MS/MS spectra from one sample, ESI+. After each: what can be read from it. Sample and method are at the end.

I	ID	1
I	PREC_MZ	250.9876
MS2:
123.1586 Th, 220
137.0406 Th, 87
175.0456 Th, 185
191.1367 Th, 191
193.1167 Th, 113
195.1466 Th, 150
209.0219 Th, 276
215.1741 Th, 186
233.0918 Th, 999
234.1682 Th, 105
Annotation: Reads as inorganic or metal-containing ion. A better scan would help confirm this. Confidence 0.78. Eluted at 79.1 min.

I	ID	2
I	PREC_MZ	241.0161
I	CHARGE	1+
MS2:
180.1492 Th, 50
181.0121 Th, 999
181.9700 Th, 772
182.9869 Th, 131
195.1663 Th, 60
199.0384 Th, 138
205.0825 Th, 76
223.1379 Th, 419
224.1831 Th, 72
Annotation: Reads as inorganic or metal-containing ion. A better scan would help confirm this. Confidence 0.73. Eluted at 79.2 min.

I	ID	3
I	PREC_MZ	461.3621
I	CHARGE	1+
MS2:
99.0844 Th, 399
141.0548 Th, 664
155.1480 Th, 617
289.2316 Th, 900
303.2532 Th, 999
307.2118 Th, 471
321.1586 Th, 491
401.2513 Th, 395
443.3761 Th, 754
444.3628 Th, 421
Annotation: Ion formula probably C29H49O4+. A better scan would help confirm this. Some main peaks are unassigned, so the spectrum may be mixed. Eluted at 79.3 min.

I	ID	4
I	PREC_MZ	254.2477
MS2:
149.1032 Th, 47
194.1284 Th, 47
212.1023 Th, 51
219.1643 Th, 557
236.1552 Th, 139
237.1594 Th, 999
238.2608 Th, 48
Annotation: Ion formula C16H32NO+; adduct and structure open. A better scan would help confirm this. Some main peaks are unassigned, so the spectrum may be mixed. Eluted at 79.4 min.

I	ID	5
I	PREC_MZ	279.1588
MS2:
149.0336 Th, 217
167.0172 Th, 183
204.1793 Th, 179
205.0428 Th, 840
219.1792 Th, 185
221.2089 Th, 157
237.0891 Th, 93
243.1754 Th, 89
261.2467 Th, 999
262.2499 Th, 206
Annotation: Ion formula probably C16H23O4+. A better scan would help confirm this. Some main peaks are unassigned, so the spectrum may be mixed. Eluted at 79.5 min.

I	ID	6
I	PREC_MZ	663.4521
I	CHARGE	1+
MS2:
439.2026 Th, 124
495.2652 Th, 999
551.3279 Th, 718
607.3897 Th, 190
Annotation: Tentatively Tris(2,4-di-tert-butylphenyl)phosphate, CC(C)(C)c1ccc(OP(=O)(Oc2ccc(C(C)(C)C)cc2C(C)(C)C)Oc2ccc(C(C)(C)C)cc2C(C)(C)C)c(C(C)(C)C)c1 (C42H63O4P, [M+H]+). Likely class: Organic phosphoric acids and derivatives. Confidence 0.54. Eluted at 79.5 min.
Annotated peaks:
- 439.2026 = C26H32O4P+
- 495.2652 = C30H40O4P+
- 551.3279 = C34H48O4P+
- 607.3897 = C38H56O4P+
Chance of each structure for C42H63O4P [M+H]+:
- Tris(2,4-di-tert-butylphenyl)phosphate, CC(C)(C)c1ccc(OP(=O)(Oc2ccc(C(C)(C)C)cc2C(C)(C)C)Oc2ccc(C(C)(C)C)cc2C(C)(C)C)c(C(C)(C)C)c1, p=0.54
- tris(3,5-ditert-butylphenyl) phosphate, CC(C)(C)c1cc(OP(=O)(Oc2cc(C(C)(C)C)cc(C(C)(C)C)c2)Oc2cc(C(C)(C)C)cc(C(C)(C)C)c2)cc(C(C)(C)C)c1, p=0.04
- not listed, p=0.42

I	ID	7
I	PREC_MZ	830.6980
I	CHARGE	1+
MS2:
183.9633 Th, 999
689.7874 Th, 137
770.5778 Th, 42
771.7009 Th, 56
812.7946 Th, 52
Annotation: Ion formula probably C48H97NO7P+. Confidence 0.55. Eluted at 79.6 min.
Annotated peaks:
- 183.9633 = C2H3NO7P+
- 771.7009 = C47H96O5P+

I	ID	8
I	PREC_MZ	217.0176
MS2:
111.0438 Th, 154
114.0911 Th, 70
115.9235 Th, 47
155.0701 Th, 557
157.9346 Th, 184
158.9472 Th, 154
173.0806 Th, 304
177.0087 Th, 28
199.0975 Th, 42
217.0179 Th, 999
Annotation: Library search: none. No formula scored well. Small ions: 111.0438 C6H7O2+. Eluted at 79.6 min.

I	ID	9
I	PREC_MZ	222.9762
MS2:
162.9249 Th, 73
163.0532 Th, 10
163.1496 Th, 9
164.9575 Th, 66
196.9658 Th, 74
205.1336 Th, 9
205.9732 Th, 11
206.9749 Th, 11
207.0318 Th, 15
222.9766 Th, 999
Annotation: Reads as inorganic or metal-containing ion. Confidence 0.80. Eluted at 79.6 min.

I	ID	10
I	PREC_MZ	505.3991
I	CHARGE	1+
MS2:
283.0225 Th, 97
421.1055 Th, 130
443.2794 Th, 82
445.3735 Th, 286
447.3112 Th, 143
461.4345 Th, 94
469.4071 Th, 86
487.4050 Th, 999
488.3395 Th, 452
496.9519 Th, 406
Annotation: Ion formula probably C30H53N2O4+. A better scan would help confirm this. Eluted at 79.7 min.

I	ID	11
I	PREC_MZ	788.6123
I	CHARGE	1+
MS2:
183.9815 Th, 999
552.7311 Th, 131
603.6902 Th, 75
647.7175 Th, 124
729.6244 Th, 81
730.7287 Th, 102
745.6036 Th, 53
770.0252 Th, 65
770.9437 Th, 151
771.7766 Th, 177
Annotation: Ion formula probably C44H87NO8P+. A better scan would help confirm this. Some main peaks are unassigned, so the spectrum may be mixed. Eluted at 79.8 min.

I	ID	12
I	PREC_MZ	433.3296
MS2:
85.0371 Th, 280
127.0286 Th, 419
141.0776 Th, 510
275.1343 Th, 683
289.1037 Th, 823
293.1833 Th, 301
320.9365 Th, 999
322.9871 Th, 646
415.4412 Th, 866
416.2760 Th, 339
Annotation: Ion formula probably C27H45O4+. A better scan would help confirm this. Some main peaks are unassigned, so the spectrum may be mixed. Eluted at 79.9 min.

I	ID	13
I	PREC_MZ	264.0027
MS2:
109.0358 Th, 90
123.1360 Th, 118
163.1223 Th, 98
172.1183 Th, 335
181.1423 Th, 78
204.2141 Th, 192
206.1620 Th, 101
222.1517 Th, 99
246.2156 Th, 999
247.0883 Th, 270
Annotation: Ion formula probably C4H12NO8P2+. Eluted at 79.9 min.

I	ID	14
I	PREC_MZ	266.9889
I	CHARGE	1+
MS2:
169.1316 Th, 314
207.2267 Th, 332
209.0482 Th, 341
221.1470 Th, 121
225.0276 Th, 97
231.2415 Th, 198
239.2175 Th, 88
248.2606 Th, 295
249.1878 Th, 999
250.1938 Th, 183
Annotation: Reads as inorganic or metal-containing ion. A better scan would help confirm this. Confidence 0.78. Eluted at 80.0 min.

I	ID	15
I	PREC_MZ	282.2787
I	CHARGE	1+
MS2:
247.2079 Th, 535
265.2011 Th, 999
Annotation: Ion formula C18H36NO+; adduct and structure open. A better scan would help confirm this. Some main peaks are unassigned, so the spectrum may be mixed. Eluted at 80.1 min.

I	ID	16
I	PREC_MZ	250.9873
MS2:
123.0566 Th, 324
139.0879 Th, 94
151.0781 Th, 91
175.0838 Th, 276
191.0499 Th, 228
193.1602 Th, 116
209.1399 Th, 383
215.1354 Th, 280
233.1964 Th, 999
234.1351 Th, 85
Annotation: Reads as inorganic or metal-containing ion. A better scan would help confirm this. Confidence 0.78. Eluted at 80.2 min.

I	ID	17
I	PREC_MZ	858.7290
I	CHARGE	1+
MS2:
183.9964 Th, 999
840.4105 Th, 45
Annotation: Ion formula probably C50H101NO7P+. This ion alone may not settle the call. Eluted at 80.2 min.

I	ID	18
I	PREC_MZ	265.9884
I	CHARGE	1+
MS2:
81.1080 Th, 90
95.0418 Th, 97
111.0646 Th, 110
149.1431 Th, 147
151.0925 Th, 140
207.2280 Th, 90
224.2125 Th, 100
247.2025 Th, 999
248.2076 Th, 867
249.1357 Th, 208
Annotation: Reads as inorganic or metal-containing ion. A better scan would help confirm this. Confidence 0.78. Eluted at 80.3 min.

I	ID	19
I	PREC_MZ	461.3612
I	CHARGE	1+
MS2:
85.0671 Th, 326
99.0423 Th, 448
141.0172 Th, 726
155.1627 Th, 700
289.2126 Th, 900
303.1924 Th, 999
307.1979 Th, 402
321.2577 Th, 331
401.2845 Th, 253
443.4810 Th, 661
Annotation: Ion formula probably C29H49O4+. Some main peaks are unassigned, so the spectrum may be mixed. Eluted at 80.3 min.

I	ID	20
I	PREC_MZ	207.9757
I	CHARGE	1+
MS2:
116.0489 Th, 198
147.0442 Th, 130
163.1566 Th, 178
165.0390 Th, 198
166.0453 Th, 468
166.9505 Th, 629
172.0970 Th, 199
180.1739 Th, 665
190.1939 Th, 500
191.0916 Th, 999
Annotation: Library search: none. No formula scored well. Eluted at 80.3 min.

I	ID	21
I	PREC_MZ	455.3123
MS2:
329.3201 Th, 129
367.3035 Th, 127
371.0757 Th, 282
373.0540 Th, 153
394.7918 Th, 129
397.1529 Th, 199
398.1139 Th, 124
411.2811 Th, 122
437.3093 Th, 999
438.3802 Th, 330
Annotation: Ion formula probably C27H44NaO4+. This ion alone may not settle the call. Eluted at 80.3 min.

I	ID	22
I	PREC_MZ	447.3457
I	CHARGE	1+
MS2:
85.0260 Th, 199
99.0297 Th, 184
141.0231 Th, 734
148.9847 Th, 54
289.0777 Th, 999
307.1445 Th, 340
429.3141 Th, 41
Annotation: Ion formula probably C28H47O4+. A better scan would help confirm this. Some main peaks are unassigned, so the spectrum may be mixed. Eluted at 80.4 min.

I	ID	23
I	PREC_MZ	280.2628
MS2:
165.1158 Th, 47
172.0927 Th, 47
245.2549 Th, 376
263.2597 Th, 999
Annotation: Ion formula probably C18H34NO+. Confidence 0.84. Eluted at 80.4 min.

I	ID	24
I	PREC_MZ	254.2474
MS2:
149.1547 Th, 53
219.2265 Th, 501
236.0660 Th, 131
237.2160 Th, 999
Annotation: Ion formula probably C16H32NO+. Some main peaks are unassigned, so the spectrum may be mixed. Eluted at 80.4 min.

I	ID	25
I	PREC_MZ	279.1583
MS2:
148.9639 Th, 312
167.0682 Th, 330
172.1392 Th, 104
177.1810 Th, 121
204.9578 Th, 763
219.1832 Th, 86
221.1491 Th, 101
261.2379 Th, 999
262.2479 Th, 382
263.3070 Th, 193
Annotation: Ion formula probably C16H23O4+. Some main peaks are unassigned, so the spectrum may be mixed. Eluted at 80.5 min.

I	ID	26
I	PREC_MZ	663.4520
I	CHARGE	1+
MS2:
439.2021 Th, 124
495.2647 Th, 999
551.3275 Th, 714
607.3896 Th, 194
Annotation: Tentatively Tris(2,4-di-tert-butylphenyl)phosphate, CC(C)(C)c1ccc(OP(=O)(Oc2ccc(C(C)(C)C)cc2C(C)(C)C)Oc2ccc(C(C)(C)C)cc2C(C)(C)C)c(C(C)(C)C)c1 (C42H63O4P, [M+H]+). Confidence 0.54. Eluted at 80.5 min.
Annotated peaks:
- 439.2021 = C26H32O4P+
- 495.2647 = C30H40O4P+
- 551.3275 = C34H48O4P+
- 607.3896 = C38H56O4P+
Chance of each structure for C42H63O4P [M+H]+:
- Tris(2,4-di-tert-butylphenyl)phosphate, CC(C)(C)c1ccc(OP(=O)(Oc2ccc(C(C)(C)C)cc2C(C)(C)C)Oc2ccc(C(C)(C)C)cc2C(C)(C)C)c(C(C)(C)C)c1, p=0.54
- tris(3,5-ditert-butylphenyl) phosphate, CC(C)(C)c1cc(OP(=O)(Oc2cc(C(C)(C)C)cc(C(C)(C)C)c2)Oc2cc(C(C)(C)C)cc(C(C)(C)C)c2)cc(C(C)(C)C)c1, p=0.04
- not listed, p=0.42

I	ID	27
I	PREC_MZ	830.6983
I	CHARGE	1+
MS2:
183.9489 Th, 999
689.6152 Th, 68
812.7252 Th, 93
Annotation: Ion formula C48H97NO7P+; adduct and structure open. A better scan would help confirm this. Some main peaks are unassigned, so the spectrum may be mixed. Eluted at 80.6 min.

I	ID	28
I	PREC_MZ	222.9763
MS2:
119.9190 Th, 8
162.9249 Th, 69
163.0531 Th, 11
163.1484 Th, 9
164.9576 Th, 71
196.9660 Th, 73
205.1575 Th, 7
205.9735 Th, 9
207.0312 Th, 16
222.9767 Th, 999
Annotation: Reads as inorganic or metal-containing ion. Confidence 0.80. Eluted at 80.6 min.

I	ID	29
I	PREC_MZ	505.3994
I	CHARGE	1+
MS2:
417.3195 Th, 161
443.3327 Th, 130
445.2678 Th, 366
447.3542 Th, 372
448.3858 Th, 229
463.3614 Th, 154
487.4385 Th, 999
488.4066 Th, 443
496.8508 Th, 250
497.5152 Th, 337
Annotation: Ion formula probably C30H53N2O4+. A better scan would help confirm this. Eluted at 80.7 min.

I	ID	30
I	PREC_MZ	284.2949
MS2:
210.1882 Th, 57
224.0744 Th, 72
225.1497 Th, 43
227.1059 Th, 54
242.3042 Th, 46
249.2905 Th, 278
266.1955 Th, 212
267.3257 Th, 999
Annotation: Ion formula probably C18H38NO+. A better scan would help confirm this. Some main peaks are unassigned, so the spectrum may be mixed. Eluted at 80.9 min.

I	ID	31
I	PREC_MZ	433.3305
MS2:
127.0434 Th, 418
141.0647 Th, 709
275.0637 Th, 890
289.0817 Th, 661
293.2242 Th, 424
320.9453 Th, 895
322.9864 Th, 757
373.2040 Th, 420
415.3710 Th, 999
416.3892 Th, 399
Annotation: Ion formula probably C27H45O4+. A better scan would help confirm this. Some main peaks are unassigned, so the spectrum may be mixed. Eluted at 80.9 min.

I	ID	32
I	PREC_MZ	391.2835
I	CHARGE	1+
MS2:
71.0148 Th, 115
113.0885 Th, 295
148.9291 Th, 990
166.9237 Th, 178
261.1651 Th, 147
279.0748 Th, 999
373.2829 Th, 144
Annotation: Ion formula probably C24H39O4+. A better scan would help confirm this. Some main peaks are unassigned, so the spectrum may be mixed. Eluted at 81.0 min.

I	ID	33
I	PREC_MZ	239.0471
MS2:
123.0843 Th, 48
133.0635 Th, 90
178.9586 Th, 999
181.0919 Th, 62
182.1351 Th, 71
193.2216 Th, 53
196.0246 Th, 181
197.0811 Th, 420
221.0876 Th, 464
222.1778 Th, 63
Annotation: Reads as inorganic or metal-containing ion. A better scan would help confirm this. Confidence 0.67. Eluted at 81.1 min.

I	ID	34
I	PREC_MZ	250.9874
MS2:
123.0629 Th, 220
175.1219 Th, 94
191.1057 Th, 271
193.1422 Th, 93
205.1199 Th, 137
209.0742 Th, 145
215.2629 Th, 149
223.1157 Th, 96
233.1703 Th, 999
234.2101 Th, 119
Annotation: Reads as inorganic or metal-containing ion. A better scan would help confirm this. Confidence 0.78. Eluted at 81.2 min.

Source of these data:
Source: Homo sapiens
MS platform: LTQ Orbitrap Velos
Time: 18 hours
Material: Calu-3 2B4 cells
Treatment: mock infection
Method: lipidomics, positive mode
Dataset: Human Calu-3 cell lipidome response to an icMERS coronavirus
